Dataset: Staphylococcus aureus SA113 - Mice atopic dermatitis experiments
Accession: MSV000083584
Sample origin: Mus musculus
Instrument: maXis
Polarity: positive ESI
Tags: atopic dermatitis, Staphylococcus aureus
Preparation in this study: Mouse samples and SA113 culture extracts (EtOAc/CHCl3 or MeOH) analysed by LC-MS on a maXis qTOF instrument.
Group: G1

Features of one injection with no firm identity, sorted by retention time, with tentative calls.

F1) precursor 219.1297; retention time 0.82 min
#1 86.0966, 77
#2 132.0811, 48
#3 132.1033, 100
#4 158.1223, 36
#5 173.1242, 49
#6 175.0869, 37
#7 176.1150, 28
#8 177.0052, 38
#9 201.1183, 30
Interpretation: C9H19N2O4+; most likely C9H18N2O4 as [M+H]+. No structure assigned.

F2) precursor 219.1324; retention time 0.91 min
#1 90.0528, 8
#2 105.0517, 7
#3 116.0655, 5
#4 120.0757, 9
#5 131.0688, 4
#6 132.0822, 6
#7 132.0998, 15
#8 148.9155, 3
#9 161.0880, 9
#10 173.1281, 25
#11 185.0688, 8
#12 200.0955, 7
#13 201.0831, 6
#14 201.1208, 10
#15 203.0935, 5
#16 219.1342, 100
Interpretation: Ion formula probably C9H19N2O4+.

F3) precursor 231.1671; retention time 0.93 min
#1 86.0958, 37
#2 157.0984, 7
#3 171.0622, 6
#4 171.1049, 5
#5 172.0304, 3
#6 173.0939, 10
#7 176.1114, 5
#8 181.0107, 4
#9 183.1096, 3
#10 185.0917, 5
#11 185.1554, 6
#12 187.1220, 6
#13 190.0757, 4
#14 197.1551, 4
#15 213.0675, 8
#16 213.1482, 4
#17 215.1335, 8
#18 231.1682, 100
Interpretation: Tentative formulas, best first: C11H23N2O3+ (39% of fragment height). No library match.

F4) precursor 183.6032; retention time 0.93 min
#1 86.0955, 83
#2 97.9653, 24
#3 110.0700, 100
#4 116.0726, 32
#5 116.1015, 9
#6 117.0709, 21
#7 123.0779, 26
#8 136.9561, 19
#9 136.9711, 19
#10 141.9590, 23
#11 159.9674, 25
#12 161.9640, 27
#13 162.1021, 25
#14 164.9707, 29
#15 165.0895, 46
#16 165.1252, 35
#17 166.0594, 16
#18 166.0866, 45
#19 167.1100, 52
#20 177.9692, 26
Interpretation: No confident formula. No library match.

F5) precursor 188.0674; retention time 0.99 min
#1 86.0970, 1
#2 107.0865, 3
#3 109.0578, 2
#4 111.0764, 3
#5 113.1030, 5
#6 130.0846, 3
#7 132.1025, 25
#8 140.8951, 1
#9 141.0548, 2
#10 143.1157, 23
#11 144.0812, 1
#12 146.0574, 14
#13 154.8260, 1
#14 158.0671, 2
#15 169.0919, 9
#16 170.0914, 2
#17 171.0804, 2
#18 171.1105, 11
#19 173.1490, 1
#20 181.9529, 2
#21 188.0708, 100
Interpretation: Mass differences fit C2H2O to 146.0574. Fragments with one fitting formula: 107.0865 C8H11+. No confident formula. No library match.

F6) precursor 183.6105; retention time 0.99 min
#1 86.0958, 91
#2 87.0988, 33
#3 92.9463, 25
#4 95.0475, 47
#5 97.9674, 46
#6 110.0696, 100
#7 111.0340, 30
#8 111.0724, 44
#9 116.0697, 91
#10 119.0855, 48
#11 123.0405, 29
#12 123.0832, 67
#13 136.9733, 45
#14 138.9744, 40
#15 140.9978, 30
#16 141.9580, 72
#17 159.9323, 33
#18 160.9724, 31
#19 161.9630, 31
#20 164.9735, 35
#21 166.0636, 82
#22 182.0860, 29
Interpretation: No confident formula. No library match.

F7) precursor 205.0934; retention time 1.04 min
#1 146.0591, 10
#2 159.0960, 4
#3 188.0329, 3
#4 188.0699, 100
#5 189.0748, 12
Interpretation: Likely Tryptophan, NC(Cc1c[nH]c2ccccc12)C(=O)O (C11H12N2O2, [M+H]+).
Chance of each structure for C11H12N2O2 [M+H]+: Tryptophan, NC(Cc1c[nH]c2ccccc12)C(=O)O (0.82); something else (0.18)
Peaks: 188.0699: C11H10NO2+; 146.0591: C9H8NO+

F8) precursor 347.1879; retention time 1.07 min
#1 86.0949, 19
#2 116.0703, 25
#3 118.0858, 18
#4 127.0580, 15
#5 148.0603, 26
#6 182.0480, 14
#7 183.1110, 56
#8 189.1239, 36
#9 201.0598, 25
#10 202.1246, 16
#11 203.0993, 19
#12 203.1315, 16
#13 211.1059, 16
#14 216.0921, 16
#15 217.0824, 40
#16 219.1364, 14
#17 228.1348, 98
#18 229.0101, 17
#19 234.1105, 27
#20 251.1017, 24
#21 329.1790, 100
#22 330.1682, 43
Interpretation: Mass differences fit H2O to 329.1790. Fragments with one fitting formula: 118.0858 C5H12NO2+, 116.0703 C5H10NO2+. No confident formula. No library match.

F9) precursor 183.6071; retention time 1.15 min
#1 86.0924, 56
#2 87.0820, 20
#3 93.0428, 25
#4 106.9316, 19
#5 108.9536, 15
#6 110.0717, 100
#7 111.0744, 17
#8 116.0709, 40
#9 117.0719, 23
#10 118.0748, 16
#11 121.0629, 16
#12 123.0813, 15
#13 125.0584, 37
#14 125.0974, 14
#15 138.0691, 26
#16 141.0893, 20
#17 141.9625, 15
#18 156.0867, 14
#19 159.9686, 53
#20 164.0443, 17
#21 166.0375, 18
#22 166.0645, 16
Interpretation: No confident formula. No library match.

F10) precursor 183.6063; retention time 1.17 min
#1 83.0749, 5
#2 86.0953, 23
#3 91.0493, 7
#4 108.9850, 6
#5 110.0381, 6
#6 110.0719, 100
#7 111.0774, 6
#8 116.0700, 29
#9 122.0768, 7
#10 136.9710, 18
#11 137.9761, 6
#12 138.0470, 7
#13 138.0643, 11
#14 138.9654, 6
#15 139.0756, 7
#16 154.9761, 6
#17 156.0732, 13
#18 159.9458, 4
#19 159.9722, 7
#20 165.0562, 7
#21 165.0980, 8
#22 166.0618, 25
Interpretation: No confident formula. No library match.

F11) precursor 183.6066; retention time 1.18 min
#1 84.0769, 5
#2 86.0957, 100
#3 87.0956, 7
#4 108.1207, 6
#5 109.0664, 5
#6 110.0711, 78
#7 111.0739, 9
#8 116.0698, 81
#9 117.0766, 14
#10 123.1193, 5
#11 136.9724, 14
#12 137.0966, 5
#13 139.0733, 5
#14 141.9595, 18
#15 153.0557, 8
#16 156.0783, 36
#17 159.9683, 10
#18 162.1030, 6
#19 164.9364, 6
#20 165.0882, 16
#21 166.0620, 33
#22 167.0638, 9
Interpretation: No confident formula. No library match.

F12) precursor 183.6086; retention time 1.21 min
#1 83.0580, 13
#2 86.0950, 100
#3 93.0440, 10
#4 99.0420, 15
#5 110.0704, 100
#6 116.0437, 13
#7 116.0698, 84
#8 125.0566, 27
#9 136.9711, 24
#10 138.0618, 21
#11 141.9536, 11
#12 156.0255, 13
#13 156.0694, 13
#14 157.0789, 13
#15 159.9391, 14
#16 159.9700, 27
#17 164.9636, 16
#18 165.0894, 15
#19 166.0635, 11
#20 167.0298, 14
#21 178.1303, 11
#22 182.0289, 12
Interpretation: No confident formula. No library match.

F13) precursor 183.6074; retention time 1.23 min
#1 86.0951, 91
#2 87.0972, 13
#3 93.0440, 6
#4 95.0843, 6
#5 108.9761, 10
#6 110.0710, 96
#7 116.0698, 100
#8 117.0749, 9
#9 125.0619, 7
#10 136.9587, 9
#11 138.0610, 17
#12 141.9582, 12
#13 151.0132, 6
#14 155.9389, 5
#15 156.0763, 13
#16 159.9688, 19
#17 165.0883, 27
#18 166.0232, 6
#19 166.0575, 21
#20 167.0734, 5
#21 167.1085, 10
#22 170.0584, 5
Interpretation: No confident formula. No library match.

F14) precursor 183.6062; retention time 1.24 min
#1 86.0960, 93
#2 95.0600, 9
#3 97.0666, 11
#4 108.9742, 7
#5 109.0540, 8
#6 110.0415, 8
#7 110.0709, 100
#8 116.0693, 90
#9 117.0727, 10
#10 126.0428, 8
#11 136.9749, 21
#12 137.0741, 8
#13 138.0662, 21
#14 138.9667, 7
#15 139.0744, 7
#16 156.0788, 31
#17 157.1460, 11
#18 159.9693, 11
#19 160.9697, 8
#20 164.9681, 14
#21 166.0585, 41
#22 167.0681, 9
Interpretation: No confident formula. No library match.

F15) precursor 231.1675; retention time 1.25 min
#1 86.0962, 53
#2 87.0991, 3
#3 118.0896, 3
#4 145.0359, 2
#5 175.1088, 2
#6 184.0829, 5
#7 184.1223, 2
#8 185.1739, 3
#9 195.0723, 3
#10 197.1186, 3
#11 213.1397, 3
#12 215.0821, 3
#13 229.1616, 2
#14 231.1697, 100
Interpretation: C11H23N2O3+; most likely C11H22N2O3 as [M+H]+. No structure assigned. Likely class: Carboxylic acids and derivatives. A better scan would help confirm this.
Peaks: 231.1697: precursor; 86.0962: C5H12N+

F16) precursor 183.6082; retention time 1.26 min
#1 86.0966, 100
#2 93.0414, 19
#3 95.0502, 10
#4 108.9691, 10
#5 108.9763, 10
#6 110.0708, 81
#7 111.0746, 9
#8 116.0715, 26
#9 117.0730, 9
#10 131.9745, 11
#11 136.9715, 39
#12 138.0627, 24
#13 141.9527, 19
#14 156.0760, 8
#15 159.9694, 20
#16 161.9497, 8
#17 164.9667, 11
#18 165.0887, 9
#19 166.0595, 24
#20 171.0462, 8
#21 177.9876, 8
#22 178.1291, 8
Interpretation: No confident formula. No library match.

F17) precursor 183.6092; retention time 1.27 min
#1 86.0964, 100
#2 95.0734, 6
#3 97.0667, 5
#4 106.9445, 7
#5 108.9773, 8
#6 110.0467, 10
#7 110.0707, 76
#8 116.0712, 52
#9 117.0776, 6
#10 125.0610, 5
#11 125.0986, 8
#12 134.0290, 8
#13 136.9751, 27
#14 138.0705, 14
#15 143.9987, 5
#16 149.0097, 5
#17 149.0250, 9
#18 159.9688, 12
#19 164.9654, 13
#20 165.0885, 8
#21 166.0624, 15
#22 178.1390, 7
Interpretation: No confident formula. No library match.

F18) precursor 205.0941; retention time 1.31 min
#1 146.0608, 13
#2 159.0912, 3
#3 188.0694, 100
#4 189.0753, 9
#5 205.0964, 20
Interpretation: Likely Tryptophan, NC(Cc1c[nH]c2ccccc12)C(=O)O (C11H12N2O2, [M+H]+). Likely class: Indoles and derivatives.
Chance of each structure for C11H12N2O2 [M+H]+: Tryptophan, NC(Cc1c[nH]c2ccccc12)C(=O)O (0.82); something else (0.18)
Peaks: 205.0964: precursor; 188.0694: C11H10NO2+; 146.0608: C9H8NO+

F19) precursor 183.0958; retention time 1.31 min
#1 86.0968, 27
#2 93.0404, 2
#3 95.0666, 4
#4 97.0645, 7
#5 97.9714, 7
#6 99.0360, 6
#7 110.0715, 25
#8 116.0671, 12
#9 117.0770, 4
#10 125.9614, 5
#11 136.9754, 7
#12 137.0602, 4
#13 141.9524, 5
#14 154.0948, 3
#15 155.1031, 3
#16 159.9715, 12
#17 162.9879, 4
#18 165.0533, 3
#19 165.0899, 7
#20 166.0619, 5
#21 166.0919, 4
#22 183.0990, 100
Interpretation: Mass differences fit CO to 155.1031. No confident formula. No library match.

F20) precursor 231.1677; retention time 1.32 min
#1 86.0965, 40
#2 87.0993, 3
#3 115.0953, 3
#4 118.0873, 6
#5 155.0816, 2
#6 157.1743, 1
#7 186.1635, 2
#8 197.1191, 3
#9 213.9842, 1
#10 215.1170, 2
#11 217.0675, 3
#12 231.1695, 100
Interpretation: Tentatively H-Ile-Val-OH, CCC(C)C(N)C(=O)NC(C(=O)O)C(C)C or a related isomer (C11H22N2O3, [M+H]+). Likely class: Carboxylic acids and derivatives. A better scan would help confirm this.
Chance of each structure for C11H22N2O3 [M+H]+: H-Ile-Val-OH, CCC(C)C(N)C(=O)NC(C(=O)O)C(C)C (0.47); Leucylvaline, CC(C)CC(N)C(=O)NC(C(=O)O)C(C)C (0.06); something else (0.47)
Peaks: 231.1695: precursor; 118.0873: C5H12NO2+; 86.0965: C5H12N+

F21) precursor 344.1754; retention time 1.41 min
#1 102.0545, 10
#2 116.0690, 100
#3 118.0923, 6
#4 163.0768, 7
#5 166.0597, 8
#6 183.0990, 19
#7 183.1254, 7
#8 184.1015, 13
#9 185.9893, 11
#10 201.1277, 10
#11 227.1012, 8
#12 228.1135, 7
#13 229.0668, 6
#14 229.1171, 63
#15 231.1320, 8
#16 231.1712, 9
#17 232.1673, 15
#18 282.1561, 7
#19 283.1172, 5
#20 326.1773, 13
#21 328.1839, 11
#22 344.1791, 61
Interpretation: Ion formula probably C15H26N3O6+. The call may need more than this one scan.

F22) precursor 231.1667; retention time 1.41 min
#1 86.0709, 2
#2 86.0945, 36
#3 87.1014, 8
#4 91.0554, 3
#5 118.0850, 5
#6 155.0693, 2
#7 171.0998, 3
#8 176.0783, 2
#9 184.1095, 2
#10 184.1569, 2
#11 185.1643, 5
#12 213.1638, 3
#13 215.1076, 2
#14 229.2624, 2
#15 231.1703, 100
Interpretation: Ion formula probably C11H23N2O3+. A better scan would help confirm this.
